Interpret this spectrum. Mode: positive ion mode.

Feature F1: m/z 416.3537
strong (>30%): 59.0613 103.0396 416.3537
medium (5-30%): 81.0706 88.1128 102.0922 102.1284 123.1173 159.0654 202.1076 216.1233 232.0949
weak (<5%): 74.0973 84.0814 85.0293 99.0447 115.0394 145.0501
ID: By mass alone: 123.1173 C9H15+, 103.0396 C4H7O3+, 102.1284 C6H16N+, 88.1128 C5H14N+, 81.0706 C6H9+, 59.0613 C2H7N2+. RT 110 s.

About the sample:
Organism or sample type: Homo sapiens
MS platform: Q-Exactive
Preparation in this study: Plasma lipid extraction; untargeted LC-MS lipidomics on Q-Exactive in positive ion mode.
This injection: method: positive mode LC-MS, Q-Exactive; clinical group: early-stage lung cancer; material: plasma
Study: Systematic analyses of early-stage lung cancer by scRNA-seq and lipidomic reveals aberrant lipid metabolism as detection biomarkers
